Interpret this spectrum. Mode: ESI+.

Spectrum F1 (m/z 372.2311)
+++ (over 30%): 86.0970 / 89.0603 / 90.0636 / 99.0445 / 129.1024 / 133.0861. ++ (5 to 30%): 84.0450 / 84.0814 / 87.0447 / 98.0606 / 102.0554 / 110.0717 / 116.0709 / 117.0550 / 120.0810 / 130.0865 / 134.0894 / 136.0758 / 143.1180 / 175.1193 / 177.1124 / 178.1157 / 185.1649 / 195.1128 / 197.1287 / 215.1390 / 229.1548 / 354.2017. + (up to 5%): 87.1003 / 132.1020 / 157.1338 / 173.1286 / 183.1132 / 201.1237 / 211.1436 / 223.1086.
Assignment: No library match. Formula: undetermined. Low-mass fragments fit 143.1180 C7H15N2O+, 136.0758 C8H10NO+, 130.0865 C6H12NO2+, 129.1024 C6H13N2O+, 120.0810 C8H10N+, 117.0550 C5H9O3+, 116.0709 C5H10NO2+, 110.0717 C5H8N3+, 102.0554 C4H8NO2+, 99.0445 C5H7O2+, 98.0606 C5H8NO+, 89.0603 C4H9O2+. Eluted at 3.5 min.

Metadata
Source given for the study: environmental samples
Mass spectrometer: Q Exactive
Preparation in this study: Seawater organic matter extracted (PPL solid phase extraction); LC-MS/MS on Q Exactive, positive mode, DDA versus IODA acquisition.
Material: seawater dissolved organic matter
Method: IODA acquisition, positive mode
Title: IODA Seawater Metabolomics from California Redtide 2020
